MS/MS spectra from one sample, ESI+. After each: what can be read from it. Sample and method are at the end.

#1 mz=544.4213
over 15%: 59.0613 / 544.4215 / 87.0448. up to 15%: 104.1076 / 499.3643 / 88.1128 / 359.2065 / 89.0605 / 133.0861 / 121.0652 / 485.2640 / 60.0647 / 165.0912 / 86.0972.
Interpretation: Precursor loses C2H7N to 499.3643. Ion formula C30H58NO7+; adduct and structure open. This scan alone may not settle the call. Much of the strong signal is not assigned to this ion. Retention time: 1.7 min.

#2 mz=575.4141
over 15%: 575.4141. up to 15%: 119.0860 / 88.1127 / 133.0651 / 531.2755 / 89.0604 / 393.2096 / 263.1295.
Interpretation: Likely formula C29H60O9 ([M+Na]+, ion C29H60NaO9+). Class: Organooxygen compounds. Another ion of the same compound would help confirm this. Retention time: 1.9 min.

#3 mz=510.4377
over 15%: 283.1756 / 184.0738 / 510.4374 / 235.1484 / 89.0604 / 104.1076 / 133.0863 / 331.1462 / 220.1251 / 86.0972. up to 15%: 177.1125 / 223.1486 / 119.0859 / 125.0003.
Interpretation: By mass alone: 133.0863 C6H13O3+, 119.0859 C9H11+, 104.1076 C5H14NO+, 89.0604 C4H9O2+, 86.0972 C5H12N+. Possible markers: 133.0863 (polyethylene glycol unit), 104.1076 (choline), 89.0604 (polyethylene glycol unit). Formula: undetermined. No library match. Retention time: 1.9 min.

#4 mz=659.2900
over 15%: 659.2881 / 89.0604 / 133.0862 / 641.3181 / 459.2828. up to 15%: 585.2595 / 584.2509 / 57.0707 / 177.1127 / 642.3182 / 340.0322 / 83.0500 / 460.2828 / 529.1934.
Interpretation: [M+Na]+ of C33H50O8P2; best candidate, uncertain: CC(C)(C)c1ccc(OP2(=O)OCC3(CO2)COP(=O)(Oc2ccc(C(C)(C)C)cc2C(C)(C)C)OC3)c(C(C)(C)C)c1. Another ion of the same compound would help confirm this. Retention time: 1.9 min.

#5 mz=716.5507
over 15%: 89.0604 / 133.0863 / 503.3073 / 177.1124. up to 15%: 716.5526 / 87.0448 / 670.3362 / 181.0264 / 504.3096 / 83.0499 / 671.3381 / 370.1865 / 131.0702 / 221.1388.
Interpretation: Fragments: 503.3073 C22H47O12+, 177.1124 C8H17O4+, 133.0863 C6H13O3+, 89.0604 C4H9O2+, 87.0448 C4H7O2+. Likely formula C36H74O12 ([M+NH4]+, ion C36H78NO12+). Class: Organooxygen compounds. Retention time: 2.0 min.
Candidates for C36H74O12 [M+NH4]+, with the chance of each: CCCCCCCCCCCCCCOCCOCCOCCOCCOCCOCCOCCOCCOCCOCCOCCO 46% | other 54%

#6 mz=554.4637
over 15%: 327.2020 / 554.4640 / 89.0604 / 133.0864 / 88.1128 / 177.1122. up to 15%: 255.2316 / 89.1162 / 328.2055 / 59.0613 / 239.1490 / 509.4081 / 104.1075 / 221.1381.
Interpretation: Tentative composition C29H64NO8+. Retention time: 1.9 min.

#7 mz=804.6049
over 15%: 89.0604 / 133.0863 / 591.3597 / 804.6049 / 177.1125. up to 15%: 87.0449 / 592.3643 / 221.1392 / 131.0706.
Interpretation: Main product ions: 133.0863 C6H13O3+, 89.0604 C4H9O2+. Tentative composition C40H86NO14+. Class: Organooxygen compounds. Retention time: 1.9 min.
Candidates for C40H82O14 [M+NH4]+, with the chance of each: CCCCCCCCCCCCCCOCCOCCOCCOCCOCCOCCOCCOCCOCCOCCOCCOCCOCCO 42% | other 58%

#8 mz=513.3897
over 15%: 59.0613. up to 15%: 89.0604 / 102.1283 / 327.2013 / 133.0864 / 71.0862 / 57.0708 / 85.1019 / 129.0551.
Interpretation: Tentative composition C28H53N2O6+. Another ion of the same compound would help confirm this. Retention time: 1.8 min.

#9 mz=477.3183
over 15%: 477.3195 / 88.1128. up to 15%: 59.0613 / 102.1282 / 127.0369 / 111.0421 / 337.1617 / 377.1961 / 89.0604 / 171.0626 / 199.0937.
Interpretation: Tentative composition C26H46NaO6+. Another ion of the same compound would help confirm this. Retention time: 1.8 min.

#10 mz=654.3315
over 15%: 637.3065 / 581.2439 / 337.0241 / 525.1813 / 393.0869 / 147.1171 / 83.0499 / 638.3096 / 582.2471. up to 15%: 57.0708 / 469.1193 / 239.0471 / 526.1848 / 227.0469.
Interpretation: Precursor loses NH3 to 637.3065. Fragments: 637.3065 C33H51O8P2+, 581.2439 C29H43O8P2+, 525.1813 C25H35O8P2+. [M+NH4]+ of C33H50O8P2; best candidate, uncertain: CC(C)(C)c1ccc(OP2(=O)OCC3(CO2)COP(=O)(Oc2ccc(C(C)(C)C)cc2C(C)(C)C)OC3)c(C(C)(C)C)c1. Class: Organic phosphoric acids and derivatives. Retention time: 1.8 min.
Candidates for C33H50O8P2 [M+NH4]+, with the chance of each: CC(C)(C)c1ccc(OP2(=O)OCC3(CO2)COP(=O)(Oc2ccc(C(C)(C)C)cc2C(C)(C)C)OC3)c(C(C)(C)C)c1 64% | other 36%

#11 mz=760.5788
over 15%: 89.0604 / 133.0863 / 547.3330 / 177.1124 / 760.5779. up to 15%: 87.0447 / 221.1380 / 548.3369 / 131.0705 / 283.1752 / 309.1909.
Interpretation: Fragments: 177.1124 C8H17O4+, 133.0863 C6H13O3+, 89.0604 C4H9O2+, 87.0447 C4H7O2+. Likely formula C38H78O13 ([M+NH4]+, ion C38H82NO13+). Class: Organooxygen compounds. Retention time: 2.0 min.
Candidates for C38H78O13 [M+NH4]+, with the chance of each: CCCCCCCCCCCCCCOCCOCCOCCOCCOCCOCCOCCOCCOCCOCCOCCOCCO 36% | CCCCCCCCCCCCC(C)OCCOCCOCCOCCOCCOCCOCCOCCOCCOCCOCCOCCO (in silico) 3% | other 61%

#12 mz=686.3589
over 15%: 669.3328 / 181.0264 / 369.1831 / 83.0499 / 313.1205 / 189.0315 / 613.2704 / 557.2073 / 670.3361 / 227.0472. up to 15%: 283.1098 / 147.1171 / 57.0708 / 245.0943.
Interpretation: Assigned ions: 669.3328 C34H55O9P2+, 181.0264 C5H10O5P+. Likely formula C34H54O9P2 ([M+NH4]+, ion C34H58NO9P2+). Retention time: 2.0 min.

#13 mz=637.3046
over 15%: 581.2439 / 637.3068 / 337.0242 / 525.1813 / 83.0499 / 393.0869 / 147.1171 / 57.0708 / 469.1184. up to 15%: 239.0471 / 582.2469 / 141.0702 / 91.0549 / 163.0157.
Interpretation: Precursor loses C4H8 to 581.2439. Tentative composition C33H51O8P2+. Retention time: 1.8 min.

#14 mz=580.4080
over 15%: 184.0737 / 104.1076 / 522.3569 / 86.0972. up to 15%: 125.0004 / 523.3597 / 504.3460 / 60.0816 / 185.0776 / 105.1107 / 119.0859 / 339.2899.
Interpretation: Peaks explained: 522.3569 C26H53NO7P+, 184.0737 C5H15NO4P+, 104.1076 C5H14NO+. Tentative composition C28H59N3O7P+. Class: Glycerophospholipids. Retention time: 1.8 min.

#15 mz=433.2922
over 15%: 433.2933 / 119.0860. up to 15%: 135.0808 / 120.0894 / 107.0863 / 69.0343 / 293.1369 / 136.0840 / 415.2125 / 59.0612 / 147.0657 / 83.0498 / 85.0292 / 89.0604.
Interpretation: Likely formula C24H42O5 ([M+Na]+, ion C24H42NaO5+). Another ion of the same compound would help confirm this. Retention time: 1.8 min.

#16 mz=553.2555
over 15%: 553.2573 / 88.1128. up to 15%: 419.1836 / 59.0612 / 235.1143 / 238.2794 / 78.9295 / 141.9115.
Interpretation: By mass alone: 88.1128 C5H14N+. Candidate ion formulas, none certain: C30H37N2O8+, score 0.23. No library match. Retention time: 2.0 min.

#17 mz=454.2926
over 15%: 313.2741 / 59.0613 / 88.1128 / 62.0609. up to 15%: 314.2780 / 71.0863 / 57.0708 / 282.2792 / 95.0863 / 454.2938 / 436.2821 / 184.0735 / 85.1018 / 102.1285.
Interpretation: Precursor loses C2H8NO4P to 313.2741. Peaks explained: 88.1128 C5H14N+, 62.0609 C2H8NO+. Ion formula C21H45NO7P+; adduct and structure open. Retention time: 1.8 min.

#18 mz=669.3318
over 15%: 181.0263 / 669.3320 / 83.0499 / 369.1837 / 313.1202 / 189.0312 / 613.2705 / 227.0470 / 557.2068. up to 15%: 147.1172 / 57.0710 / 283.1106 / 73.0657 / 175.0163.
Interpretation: Precursor loses C4H8 to 613.2705. Main product ions: 369.1837 C19H30O5P+, 181.0263 C5H10O5P+, 83.0499 C5H7O+. Likely formula C34H54O9P2 ([M+H]+, ion C34H55O9P2+). Retention time: 2.1 min.
Candidates for C34H54O9P2 [M+H]+, with the chance of each: COP(=O)(OCC1(CO)COP(=O)(Oc2ccc(C(C)(C)C)cc2C(C)(C)C)OC1)Oc1ccc(C(C)(C)C)cc1C(C)(C)C (in silico) 19% | other 81%

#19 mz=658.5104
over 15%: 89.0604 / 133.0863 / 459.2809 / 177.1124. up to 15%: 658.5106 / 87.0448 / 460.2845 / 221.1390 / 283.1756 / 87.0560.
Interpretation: Assigned ions: 459.2809 C20H43O11+, 177.1124 C8H17O4+, 133.0863 C6H13O3+, 89.0604 C4H9O2+. Likely formula C33H68O11 ([M+NH4]+, ion C33H72NO11+). Class: Organooxygen compounds. Retention time: 1.7 min.
Candidates for C33H68O11 [M+NH4]+, with the chance of each: C13-Alcohol-10-ethoxylate, CCCCCCCCCCCCCOCCOCCOCCOCCOCCOCCOCCOCCOCCOCCO 23% | CCCCCCCCCCCC(C)OCCOCCOCCOCCOCCOCCOCCOCCOCCOCCO 20% | CC(C)CCCCCCCCCCOCCOCCOCCOCCOCCOCCOCCOCCOCCOCCO 5% | other 52%

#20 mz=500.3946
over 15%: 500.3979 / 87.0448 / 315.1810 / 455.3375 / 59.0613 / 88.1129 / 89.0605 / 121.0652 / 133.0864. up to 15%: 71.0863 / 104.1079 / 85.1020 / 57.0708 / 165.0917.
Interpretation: Precursor loses C2H7N to 455.3375. Tentative composition C28H54NO6+. This spectrum alone may not be enough to confirm it. Retention time: 1.7 min.

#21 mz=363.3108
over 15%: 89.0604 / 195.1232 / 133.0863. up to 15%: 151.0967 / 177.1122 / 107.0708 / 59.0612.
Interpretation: Tentatively 3,6,9,12-Tetraoxatetracosan-1-ol, CCCCCCCCCCCCOCCOCCOCCOCCO or a related isomer (C20H42O5, [M+H]+). Class: Organooxygen compounds. Retention time: 1.7 min.
Candidates for C20H42O5 [M+H]+, with the chance of each: 3,6,9,12-Tetraoxatetracosan-1-ol, CCCCCCCCCCCCOCCOCCOCCOCCO 50% | 2-[2-[2-(2-dodecan-2-yloxyethoxy)ethoxy]ethoxy]ethanol, CCCCCCCCCCC(C)OCCOCCOCCOCCO 8% | other 42%

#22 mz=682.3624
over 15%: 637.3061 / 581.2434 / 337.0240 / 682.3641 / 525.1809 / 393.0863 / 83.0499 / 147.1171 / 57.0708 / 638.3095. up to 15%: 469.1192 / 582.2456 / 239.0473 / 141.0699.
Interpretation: Precursor loses C2H7N to 637.3061. By mass alone: 147.1171 C11H15+, 83.0499 C5H7O+, 57.0708 C4H9+. Formula: undetermined. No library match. Retention time: 1.8 min.

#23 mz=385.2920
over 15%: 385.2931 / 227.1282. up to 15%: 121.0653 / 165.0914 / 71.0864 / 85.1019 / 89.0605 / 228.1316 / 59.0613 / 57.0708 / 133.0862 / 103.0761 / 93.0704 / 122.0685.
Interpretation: Tentative composition C20H42NaO5+. Another ion of the same compound would help confirm this. Retention time: 1.8 min.

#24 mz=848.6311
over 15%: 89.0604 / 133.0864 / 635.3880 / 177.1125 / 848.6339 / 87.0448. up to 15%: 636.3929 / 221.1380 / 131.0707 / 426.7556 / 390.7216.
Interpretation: Main product ions: 635.3880 C28H59O15+, 177.1125 C8H17O4+, 133.0864 C6H13O3+, 89.0604 C4H9O2+. Tentative composition C42H90NO15+. Retention time: 1.9 min.
Candidates for C42H86O15 [M+NH4]+, with the chance of each: CCCCCCCCCCCCCCOCCOCCOCCOCCOCCOCCOCCOCCOCCOCCOCCOCCOCCOCCO 46% | other 54%

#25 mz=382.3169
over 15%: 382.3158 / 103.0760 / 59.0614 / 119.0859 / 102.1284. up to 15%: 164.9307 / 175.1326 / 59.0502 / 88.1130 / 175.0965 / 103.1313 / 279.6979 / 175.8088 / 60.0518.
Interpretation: By mass alone: 119.0859 C9H11+, 103.0760 C5H11O2+, 102.1284 C6H16N+, 88.1130 C5H14N+. Formula: undetermined. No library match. Retention time: 1.9 min.

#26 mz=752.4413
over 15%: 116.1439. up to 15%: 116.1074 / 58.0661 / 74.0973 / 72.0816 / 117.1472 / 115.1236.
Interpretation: By mass alone: 116.1439 C7H18N+, 116.1074 C6H14NO+, 74.0973 C4H12N+, 58.0661 C3H8N+. Formula: undetermined. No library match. Retention time: 1.8 min.

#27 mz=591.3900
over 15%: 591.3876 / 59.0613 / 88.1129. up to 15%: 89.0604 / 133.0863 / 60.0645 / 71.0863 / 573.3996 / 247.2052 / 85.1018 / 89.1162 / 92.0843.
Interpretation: Tentative composition C29H60KO9+. Another ion of the same compound would help confirm this. Retention time: 1.9 min.

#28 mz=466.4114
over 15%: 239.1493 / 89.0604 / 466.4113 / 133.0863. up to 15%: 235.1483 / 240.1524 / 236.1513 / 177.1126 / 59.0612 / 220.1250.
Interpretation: Assigned ions: 239.1493 C10H23O6+, 236.1513 C10H22NO5+. Likely formula C25H52O6 ([M+NH4]+, ion C25H56NO6+). Retention time: 2.0 min.
Candidates for C25H52O6 [M+NH4]+, with the chance of each: CCCCCCCCCCCCCCCOCCOCCOCCOCCOCCO 29% | CCCCCCCCCCCCCC(C)OCCOCCOCCOCCOCCO (in silico) 6% | other 65%

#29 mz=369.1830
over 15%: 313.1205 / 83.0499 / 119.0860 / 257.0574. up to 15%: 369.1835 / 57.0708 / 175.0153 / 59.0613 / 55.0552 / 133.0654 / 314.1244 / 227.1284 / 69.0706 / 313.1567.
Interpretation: By mass alone: 119.0860 C9H11+, 83.0499 C5H7O+, 59.0613 C2H7N2+, 57.0708 C4H9+, 55.0552 C4H7+. Formula: undetermined. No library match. Retention time: 1.9 min.

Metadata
Source: Homo sapiens
Material: plasma
Extract: chloroform/methanol (2:1)
Method: positive mode (ESI+)
Study: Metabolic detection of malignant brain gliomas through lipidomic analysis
Keywords: Malignant brain gliomas, Lipidomics
